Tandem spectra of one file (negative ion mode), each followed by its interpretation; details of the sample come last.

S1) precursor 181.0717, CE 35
163.0613 100 C6H11O5-
181.0718 67 precursor
149.0456 18 C5H9O5-
143.0350 9
131.0350 7 C5H7O4-
161.0457 6
119.0350 4 C4H7O4-
89.0244 3
101.0246 1
What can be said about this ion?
[M-H]- of C6H14O6; probably Mannitol, OCC(O)C(O)C(O)C(O)CO or a near isomer. Elutes at 5141 s.
Chance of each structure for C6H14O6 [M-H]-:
Mannitol, OCC(O)C(O)C(O)C(O)CO 0.89
not listed 0.11

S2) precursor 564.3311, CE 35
504.3104 100 C25H47NO7P-
560.3300 11
394.8401 8
562.1868 7
224.2599 7
562.5285 6
538.0807 6
452.2246 6
504.3891 6
237.7882 6
Best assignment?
Best ion formula, uncertain: C27H51NO9P-. Elutes at 5188 s.

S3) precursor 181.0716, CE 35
163.0613 100 C6H11O5-
181.0718 67 precursor
149.0456 18 C5H9O5-
143.0350 9
131.0350 7 C5H7O4-
161.0456 5
119.0350 4 C4H7O4-
89.0244 3
What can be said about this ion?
[M-H]- of C6H14O6; probably Mannitol, OCC(O)C(O)C(O)C(O)CO or a near isomer. Elutes at 5196 s.
Chance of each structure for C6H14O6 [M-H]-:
Mannitol, OCC(O)C(O)C(O)C(O)CO 0.89
not listed 0.11

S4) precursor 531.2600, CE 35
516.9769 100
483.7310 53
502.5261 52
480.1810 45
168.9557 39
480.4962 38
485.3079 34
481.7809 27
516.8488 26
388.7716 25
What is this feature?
Best ion formula, uncertain: C29H39O9-. A better scan would help confirm this. Much of the strong signal is not assigned to this ion. Elutes at 5236 s.

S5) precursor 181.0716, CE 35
163.0613 100 C6H11O5-
181.0718 69 precursor
149.0456 17 C5H9O5-
143.0350 9
131.0350 7 C5H7O4-
161.0457 6
119.0351 4 C4H7O4-
89.0244 3
101.0245 2
Which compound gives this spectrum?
[M-H]- of C6H14O6; probably Mannitol, OCC(O)C(O)C(O)C(O)CO or a near isomer. Elutes at 5247 s.
Chance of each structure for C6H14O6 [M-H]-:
Mannitol, OCC(O)C(O)C(O)C(O)CO 0.89
not listed 0.11

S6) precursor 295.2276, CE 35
295.2281 100 precursor
277.2176 85 C18H29O2-
171.1028 20 C9H15O3-
195.1392 18 C12H19O2-
179.1443 9 C12H19O-
251.2383 8 C17H31O-
181.1236 2
183.1028 1
233.2280 1
183.1390 1
What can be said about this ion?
Tentatively the lipid FA 18:2;O (C18H32O3, [M-H]-). Elutes at 5251 s.

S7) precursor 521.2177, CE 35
235.0614 100 C12H11O5-
433.2377 74 C28H33O4-
517.7222 52
191.0718 45 C11H11O3-
483.7253 36
209.0464 30 C10H9O5-
480.4937 28
394.8634 23
285.1504 22 C18H21O3-
502.5511 19
Annotation?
Best ion formula, uncertain: C30H33O8-. Elutes at 5269 s.

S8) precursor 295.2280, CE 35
277.2174 100 C18H29O2-
279.0912 21
251.2385 17 C17H31O-
171.1025 8 C9H15O3-
84.9993 6
112.1139 6
214.1917 6
131.0351 5
104.9508 5
129.0654 5
Which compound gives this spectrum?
Ion C18H31O3-, likely [M-H]- of C18H32O3; structure open. Class: Fatty Acyls. Elutes at 5291 s.

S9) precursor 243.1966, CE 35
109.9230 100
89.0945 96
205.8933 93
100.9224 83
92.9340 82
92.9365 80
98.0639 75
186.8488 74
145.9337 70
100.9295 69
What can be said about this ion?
Best ion formula, uncertain: C14H27O3-. Much of the strong signal is not assigned to this ion. Elutes at 5295 s.

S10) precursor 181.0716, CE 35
163.0613 100 C6H11O5-
181.0718 77 precursor
149.0457 19 C5H9O5-
143.0350 10
131.0350 8 C5H7O4-
161.0457 6
119.0350 5 C4H7O4-
89.0244 4
101.0245 1
What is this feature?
[M-H]- of C6H14O6; probably Mannitol, OCC(O)C(O)C(O)C(O)CO or a near isomer. Class: Organooxygen compounds. Elutes at 5306 s.
Chance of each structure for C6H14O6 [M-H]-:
Mannitol, OCC(O)C(O)C(O)C(O)CO 0.89
not listed 0.11

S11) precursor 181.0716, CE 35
163.0612 100 C6H11O5-
181.0718 75 precursor
149.0456 23 C5H9O5-
143.0350 12
131.0350 10 C5H7O4-
161.0456 7
89.0244 5 C3H5O3-
119.0350 4 C4H7O4-
101.0244 1
Annotation?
[M-H]- of C6H14O6; probably Mannitol, OCC(O)C(O)C(O)C(O)CO or a near isomer. Class: Organooxygen compounds. Elutes at 5376 s.
Chance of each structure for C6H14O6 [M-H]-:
Mannitol, OCC(O)C(O)C(O)C(O)CO 0.89
not listed 0.11

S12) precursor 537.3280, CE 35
491.3230 100 C25H47O9-
519.2166 7
255.2333 6 C16H31O2-
517.7202 5
516.9772 4
480.1713 2
520.7217 2
502.5297 2
253.0923 2
450.5119 2
Which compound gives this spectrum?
Best ion formula, uncertain: C26H49O11-. Elutes at 5383 s.

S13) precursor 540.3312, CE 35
480.3103 100 C23H47NO7P-
517.7219 15
519.2173 13
493.3253 7
482.1003 6
481.1419 6
520.0961 5
518.8406 5
479.8506 4
186.2378 3
Annotation?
Best ion formula, uncertain: C25H51NO9P-. Elutes at 5387 s.

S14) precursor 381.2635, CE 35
181.1235 100 C11H17O2-
94.9724 11
154.1001 10
259.9478 9
298.8828 9
163.9023 9
163.1084 8
154.0854 8
163.8937 8
163.8816 8
Annotation?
Best ion formula, uncertain: C22H37O5-. Elutes at 5420 s.

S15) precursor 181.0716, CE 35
163.0612 100 C6H11O5-
181.0719 50 precursor
149.0457 19 C5H9O5-
143.0351 10
131.0350 9 C5H7O4-
161.0457 7
119.0350 4 C4H7O4-
89.0244 3
101.0244 2
113.0245 1
Identity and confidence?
[M-H]- of C6H14O6; probably Mannitol, OCC(O)C(O)C(O)C(O)CO or a near isomer. Elutes at 5435 s.
Chance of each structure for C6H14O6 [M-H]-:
Mannitol, OCC(O)C(O)C(O)C(O)CO 0.89
not listed 0.11

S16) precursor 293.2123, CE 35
185.1184 100 C10H17O3-
197.1184 49 C11H17O3-
275.2016 43 C18H27O2-
249.2229 28 C17H29O-
274.8811 9
209.1183 9 C12H17O3-
141.1286 9 C9H17O-
256.1820 4
115.8873 4
104.0865 3
Best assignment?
Ion C18H29O3-, likely [M-H]- of C18H30O3; structure open. Elutes at 5450 s.

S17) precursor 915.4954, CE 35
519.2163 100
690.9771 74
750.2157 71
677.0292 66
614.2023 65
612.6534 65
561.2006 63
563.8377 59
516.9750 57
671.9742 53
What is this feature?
Best ion formula, uncertain: C46H75O18-. Another ion of the same compound would help confirm this. Much of the strong signal is not assigned to this ion. Elutes at 5461 s.

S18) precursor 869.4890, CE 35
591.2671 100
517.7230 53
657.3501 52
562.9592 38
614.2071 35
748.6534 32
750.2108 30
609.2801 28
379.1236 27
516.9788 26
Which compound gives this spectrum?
Best ion formula, uncertain: C45H73O16-. Much of the strong signal is not assigned to this ion. Elutes at 5472 s.

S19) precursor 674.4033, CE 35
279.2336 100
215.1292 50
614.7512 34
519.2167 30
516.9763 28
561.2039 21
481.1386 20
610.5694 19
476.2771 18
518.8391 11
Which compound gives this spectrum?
Tentatively the lipid PS 28:2 (C34H62NO10P, [M-H]-). Much of the strong signal is not assigned to this ion. Elutes at 5494 s.

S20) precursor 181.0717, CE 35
163.0612 100 C6H11O5-
181.0719 32 precursor
149.0456 18 C5H9O5-
143.0351 10
131.0350 8 C5H7O4-
161.0455 7
119.0350 4
89.0244 3
101.0246 1
What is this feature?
[M-H]- of C6H14O6; probably Mannitol, OCC(O)C(O)C(O)C(O)CO or a near isomer. Elutes at 5497 s.
Chance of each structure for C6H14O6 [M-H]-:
Mannitol, OCC(O)C(O)C(O)C(O)CO 0.89
not listed 0.11

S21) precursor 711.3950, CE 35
665.3928 100 C36H57O11-
519.2161 17
614.1799 16
614.7464 15
690.9550 15
516.9778 12
677.0344 11
562.9563 10
560.3254 10
518.8428 8
Best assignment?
Best ion formula, uncertain: C37H59O13-. Elutes at 5505 s.

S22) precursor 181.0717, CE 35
163.0612 100 C6H11O5-
181.0719 25 precursor
149.0456 17 C5H9O5-
143.0350 9
131.0350 7 C5H7O4-
161.0457 6
119.0350 4
89.0245 3
101.0246 1
Identity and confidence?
[M-H]- of C6H14O6; probably Mannitol, OCC(O)C(O)C(O)C(O)CO or a near isomer. Elutes at 5546 s.
Chance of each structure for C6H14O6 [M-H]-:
Mannitol, OCC(O)C(O)C(O)C(O)CO 0.89
not listed 0.11

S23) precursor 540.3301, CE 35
480.3098 100 C23H47NO7P-
481.3133 4
483.7258 2
192.0863 1
450.5044 1
430.1502 1
482.4317 1
Best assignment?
Best ion formula, uncertain: C25H51NO9P-. Elutes at 5561 s.

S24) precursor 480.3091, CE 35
255.2334 100 C16H31O2-
224.0696 10 C7H15NO5P-
255.2675 1
420.7181 1
266.9950 1
434.1883 1
Which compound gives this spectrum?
Best ion formula, uncertain: C23H47NO7P-. Elutes at 5586 s.
Chance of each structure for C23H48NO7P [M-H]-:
CCCCCCCCCCCCCCCC(=O)OCC(O)COP(=O)(O)OCCN(C)C 0.16
CCCCCCCCCCCCCCCC(=O)OC(COCC)COP(=O)(O)OCCN 0.08
not listed 0.76

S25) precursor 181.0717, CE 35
163.0612 100 C6H11O5-
181.0719 18 precursor
149.0455 17 C5H9O5-
143.0350 9
131.0350 6 C5H7O4-
161.0457 6
89.0244 3
119.0350 3
101.0245 1
What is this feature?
[M-H]- of C6H14O6; probably Mannitol, OCC(O)C(O)C(O)C(O)CO or a near isomer. Class: Organooxygen compounds. Elutes at 5601 s.
Chance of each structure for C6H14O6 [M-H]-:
Mannitol, OCC(O)C(O)C(O)C(O)CO 0.89
not listed 0.11

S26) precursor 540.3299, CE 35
480.3101 100 C23H47NO7P-
481.3142 29
Which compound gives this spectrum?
Best ion formula, uncertain: C25H51NO9P-. Elutes at 5616 s.

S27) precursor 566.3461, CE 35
506.3264 100 C25H49NO7P-
517.7188 11
519.2196 7
562.9572 6
479.8508 5
516.9774 4
560.3268 4
483.7281 3
394.8366 3
325.1579 3
What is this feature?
Best ion formula, uncertain: C27H53NO9P-. A better scan would help confirm this. Elutes at 5623 s.

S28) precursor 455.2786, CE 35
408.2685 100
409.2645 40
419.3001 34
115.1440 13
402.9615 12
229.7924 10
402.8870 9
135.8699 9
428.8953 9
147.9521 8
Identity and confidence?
Best ion formula, uncertain: C22H44ClO7-. Another ion of the same compound would help confirm this. Elutes at 5630 s.

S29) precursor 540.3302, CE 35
480.3097 100 C23H47NO7P-
Best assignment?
Best ion formula, uncertain: C25H51NO9P-. A better scan would help confirm this. Elutes at 5653 s.

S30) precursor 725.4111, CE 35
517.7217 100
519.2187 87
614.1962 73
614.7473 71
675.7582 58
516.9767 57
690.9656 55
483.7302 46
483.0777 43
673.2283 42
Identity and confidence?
Best ion formula, uncertain: C38H61O13-. Much of the strong signal is not assigned to this ion. Elutes at 5675 s.

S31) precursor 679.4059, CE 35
249.1863 100 C16H25O2-
447.2240 76 C21H35O10-
211.1340 72 C12H19O3-
429.2132 33 C21H33O9-
519.2164 18
612.6495 16
485.2772 16 C25H41O9-
517.7211 16
614.1853 15
563.8384 14
What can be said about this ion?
Best ion formula, uncertain: C37H59O11-. Another ion of the same compound would help confirm this. Elutes at 5693 s.

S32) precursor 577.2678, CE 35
225.0076 100 C6H9O7S-
299.0450 21 C9H15O9S-
517.7231 13
516.9769 10
562.0803 10
206.9970 9 C6H7O6S-
562.9573 6
226.0114 6
479.8545 5
502.5091 5
Best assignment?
Best ion formula, uncertain: C27H45O11S-. Elutes at 5697 s.

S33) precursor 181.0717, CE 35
163.0612 100 C6H11O5-
149.0456 14 C5H9O5-
143.0351 9
161.0455 7
131.0351 5 C5H7O4-
89.0244 3
119.0350 2
181.0719 2 precursor
Best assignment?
[M-H]- of C6H14O6; probably Mannitol, OCC(O)C(O)C(O)C(O)CO or a near isomer. Elutes at 5700 s.
Chance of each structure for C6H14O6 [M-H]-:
Mannitol, OCC(O)C(O)C(O)C(O)CO 0.89
not listed 0.11

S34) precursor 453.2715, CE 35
407.2658 100 C21H35N4O4-
435.2603 2
421.3199 2
319.7001 1
Identity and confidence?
Best ion formula, uncertain: C22H37N4O6-. Elutes at 5704 s.

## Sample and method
Listed for the study as a whole: Petroselinum crispum, blank sample
Acquired on: LTQ-FT (Thermo Fisher Scientific)
Run details: treatment: cultivation shelf grown; organism: Petroselinum crispum; cultivar: Paramount; tissue: shoot
Dataset: LC-MS analysis of parsley
Repository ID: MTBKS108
